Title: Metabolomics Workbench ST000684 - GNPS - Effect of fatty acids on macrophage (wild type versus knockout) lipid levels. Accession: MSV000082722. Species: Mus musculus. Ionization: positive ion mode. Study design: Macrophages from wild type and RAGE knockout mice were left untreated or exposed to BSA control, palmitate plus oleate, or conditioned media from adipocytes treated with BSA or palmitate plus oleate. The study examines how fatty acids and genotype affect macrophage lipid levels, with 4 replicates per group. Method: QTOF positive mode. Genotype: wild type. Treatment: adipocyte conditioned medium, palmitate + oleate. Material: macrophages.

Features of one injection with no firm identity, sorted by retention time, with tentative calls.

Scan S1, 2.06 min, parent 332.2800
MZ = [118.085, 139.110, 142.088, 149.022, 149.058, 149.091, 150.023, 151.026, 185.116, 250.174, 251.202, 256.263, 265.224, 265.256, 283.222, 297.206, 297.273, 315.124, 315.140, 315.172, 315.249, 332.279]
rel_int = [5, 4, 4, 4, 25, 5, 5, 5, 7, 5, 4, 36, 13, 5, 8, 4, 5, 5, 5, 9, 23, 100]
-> Best ion formula, uncertain: C18H38NO4+.

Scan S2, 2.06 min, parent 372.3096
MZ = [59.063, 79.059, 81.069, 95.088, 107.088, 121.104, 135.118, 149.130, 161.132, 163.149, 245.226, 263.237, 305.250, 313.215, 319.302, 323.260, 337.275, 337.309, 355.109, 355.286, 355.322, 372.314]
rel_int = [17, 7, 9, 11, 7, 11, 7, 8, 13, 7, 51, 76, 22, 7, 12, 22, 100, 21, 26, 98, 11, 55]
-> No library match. Candidate ion formulas, none certain: C21H42NO4+ (score 0.73, explains 46%). If C21H42NO4+: fragment formulas: 355.286 C21H39O4+, 337.275 C21H37O3+, 263.237 C18H31O+, 245.226 C18H29+, 161.132 C12H17+, 81.069 C6H9+.

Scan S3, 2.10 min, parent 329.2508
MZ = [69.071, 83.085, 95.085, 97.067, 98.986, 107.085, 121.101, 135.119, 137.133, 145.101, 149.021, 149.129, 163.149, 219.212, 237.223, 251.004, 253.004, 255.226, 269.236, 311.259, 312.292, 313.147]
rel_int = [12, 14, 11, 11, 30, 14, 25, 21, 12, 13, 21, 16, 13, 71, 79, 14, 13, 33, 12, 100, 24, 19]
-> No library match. Formula: undetermined. Small ions: 149.129 C6H17N2O2+, 137.133 C10H17+, 121.101 C9H13+, 107.085 C8H11+, 95.085 C7H11+, 83.085 C6H11+.

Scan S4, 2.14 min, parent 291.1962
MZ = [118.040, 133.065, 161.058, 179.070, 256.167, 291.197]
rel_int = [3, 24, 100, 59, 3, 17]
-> Best ion formula, uncertain: C18H27O3+. This spectrum alone may not be enough to confirm it.

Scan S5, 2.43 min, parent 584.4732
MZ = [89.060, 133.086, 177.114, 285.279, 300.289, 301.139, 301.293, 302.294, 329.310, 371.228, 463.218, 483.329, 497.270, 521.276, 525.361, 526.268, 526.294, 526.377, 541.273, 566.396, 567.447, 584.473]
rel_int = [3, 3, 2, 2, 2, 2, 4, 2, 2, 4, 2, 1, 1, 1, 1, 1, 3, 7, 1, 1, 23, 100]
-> [M+NH4]+ of C30H62O9; a weak lead is CCCCCCCCCCCCCCOCCOCCOCCOCCOCCOCCOCCOCCO or something close to it.
Chance of each structure for C30H62O9 [M+NH4]+: CCCCCCCCCCCCCCOCCOCCOCCOCCOCCOCCOCCOCCO 0.57; none of these 0.43
Assigned peaks: 584.473 = precursor; 567.447 = C30H63O9+ loss of NH3; 371.228 = C16H35O9+; 300.289 = C18H38NO2+; 285.279 = C18H37O2+; 133.086 = C6H13O3+; 89.060 = C4H9O2+

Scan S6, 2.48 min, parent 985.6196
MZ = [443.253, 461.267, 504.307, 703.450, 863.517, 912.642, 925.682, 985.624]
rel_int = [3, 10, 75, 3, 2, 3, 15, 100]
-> Tentatively the lipid LPE 18:0 (C23H48NO7P, [2M+Na]+). Another ion of the same compound would help confirm this.

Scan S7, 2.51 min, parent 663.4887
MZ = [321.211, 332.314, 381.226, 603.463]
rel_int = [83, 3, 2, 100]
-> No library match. Candidate ion formulas, none certain: C37H67N4O4S+ (score 0.10, explains 85%).

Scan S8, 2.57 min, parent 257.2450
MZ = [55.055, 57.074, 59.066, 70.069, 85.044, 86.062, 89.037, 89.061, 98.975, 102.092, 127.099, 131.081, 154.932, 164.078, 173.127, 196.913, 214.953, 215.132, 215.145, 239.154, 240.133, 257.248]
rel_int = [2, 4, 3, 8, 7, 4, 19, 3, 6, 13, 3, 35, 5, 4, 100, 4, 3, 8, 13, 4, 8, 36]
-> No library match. Formula: undetermined.
